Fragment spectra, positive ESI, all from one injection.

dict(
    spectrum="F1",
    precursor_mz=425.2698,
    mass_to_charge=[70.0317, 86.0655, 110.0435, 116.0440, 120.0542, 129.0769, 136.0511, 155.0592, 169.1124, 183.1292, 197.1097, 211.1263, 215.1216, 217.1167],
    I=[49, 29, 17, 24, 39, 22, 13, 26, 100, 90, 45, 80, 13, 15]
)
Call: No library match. Formula: undetermined. Elutes at 2.8 min.

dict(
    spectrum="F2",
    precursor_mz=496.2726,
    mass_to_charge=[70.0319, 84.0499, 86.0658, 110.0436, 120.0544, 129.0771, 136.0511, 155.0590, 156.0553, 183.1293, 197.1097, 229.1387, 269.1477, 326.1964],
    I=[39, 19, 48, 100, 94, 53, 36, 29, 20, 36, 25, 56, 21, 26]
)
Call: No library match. Formula: undetermined. By mass alone: 156.0553 C9H6N3+. Elutes at 2.9 min.

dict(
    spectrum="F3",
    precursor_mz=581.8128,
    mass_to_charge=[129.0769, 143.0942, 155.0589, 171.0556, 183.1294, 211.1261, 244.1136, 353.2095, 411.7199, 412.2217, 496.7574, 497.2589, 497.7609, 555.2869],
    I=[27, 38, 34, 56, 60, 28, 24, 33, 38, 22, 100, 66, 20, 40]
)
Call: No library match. Formula: undetermined. Elutes at 2.6 min.

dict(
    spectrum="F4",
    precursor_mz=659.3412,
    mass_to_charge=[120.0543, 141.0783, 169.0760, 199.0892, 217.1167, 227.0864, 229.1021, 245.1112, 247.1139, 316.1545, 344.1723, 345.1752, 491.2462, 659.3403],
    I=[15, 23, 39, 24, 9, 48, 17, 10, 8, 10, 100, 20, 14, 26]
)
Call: Ion formula probably C32H47N6O9+. This spectrum alone may not be enough to confirm it. Elutes at 3.0 min.
Assigned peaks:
  m/z 169.0760 C11H9N2+
  m/z 247.1139 C7H15N6O4+
  m/z 344.1723 C17H22N5O3+
  m/z 491.2462 C19H35N6O9+
  m/z 659.3403 C32H47N6O9+ (precursor)
Candidates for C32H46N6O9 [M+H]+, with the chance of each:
  CC(N)C(=O)N1CCCC1C(=O)NC(Cc1ccccc1)C(=O)N1CCCC1C(=O)NC(CCC(=O)O)C(=O)NC(C(=O)O)C(C)C (in silico), p=13%
  something else, p=87%

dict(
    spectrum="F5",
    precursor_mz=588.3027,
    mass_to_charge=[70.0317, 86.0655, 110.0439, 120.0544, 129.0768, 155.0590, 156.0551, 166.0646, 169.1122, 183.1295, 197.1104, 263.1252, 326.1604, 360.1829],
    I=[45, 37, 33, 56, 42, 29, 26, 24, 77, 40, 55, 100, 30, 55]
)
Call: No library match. Formula: undetermined. By mass alone: 156.0551 C9H6N3+. Elutes at 2.9 min.

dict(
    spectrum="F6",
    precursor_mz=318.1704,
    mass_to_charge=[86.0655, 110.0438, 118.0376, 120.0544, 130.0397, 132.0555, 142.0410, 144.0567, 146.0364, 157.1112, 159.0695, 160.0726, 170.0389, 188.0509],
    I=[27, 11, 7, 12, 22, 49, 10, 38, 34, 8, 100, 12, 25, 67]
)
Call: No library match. Formula: undetermined. By mass alone: 132.0555 C7H6N3+, 130.0397 C7H4N3+. Elutes at 2.7 min.

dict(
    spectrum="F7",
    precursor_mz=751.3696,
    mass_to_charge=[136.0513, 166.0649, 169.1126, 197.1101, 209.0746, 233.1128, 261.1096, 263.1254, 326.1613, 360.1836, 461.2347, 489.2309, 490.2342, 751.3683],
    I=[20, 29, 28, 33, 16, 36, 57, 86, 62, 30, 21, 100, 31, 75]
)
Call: Ion formula probably C38H51N6O10+. This spectrum alone may not be enough to confirm it. Elutes at 3.0 min.
Assigned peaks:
  m/z 136.0513 C6H6N3O+
  m/z 166.0649 C12H8N+
  m/z 233.1128 C9H17N2O5+
  m/z 261.1096 C11H13N6O2+
  m/z 263.1254 C11H15N6O2+
  m/z 461.2347 C18H33N6O8+
  m/z 489.2309 C19H33N6O9+
  m/z 751.3683 C38H51N6O10+ (precursor)
Candidates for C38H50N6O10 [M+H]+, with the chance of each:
  CC(C)C(NC(=O)C1CCCN1C(=O)C(N)Cc1ccc(O)cc1)C(=O)NC(CCC(=O)O)C(=O)N1CCCC1C(=O)NC(Cc1ccccc1)C(=O)O, p=49%
  something else, p=51%

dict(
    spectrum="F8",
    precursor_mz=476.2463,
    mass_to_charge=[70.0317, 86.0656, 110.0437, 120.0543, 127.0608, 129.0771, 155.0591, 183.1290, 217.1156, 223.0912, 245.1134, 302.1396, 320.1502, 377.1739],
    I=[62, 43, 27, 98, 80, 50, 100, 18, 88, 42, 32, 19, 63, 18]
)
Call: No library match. Formula: undetermined. Elutes at 2.8 min.

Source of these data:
Organism or sample type: Paenibacillus
Mass spectrometer: impact HD
Study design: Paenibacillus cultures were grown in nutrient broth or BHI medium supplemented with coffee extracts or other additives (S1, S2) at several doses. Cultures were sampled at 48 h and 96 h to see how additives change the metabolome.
Sample metadata: time: 48 h; material: bacterial culture extract; medium: Nutrient Broth; treatment: coffee extract
Study: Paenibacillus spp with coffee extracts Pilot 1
Keywords: Paenibacillus, Coffee
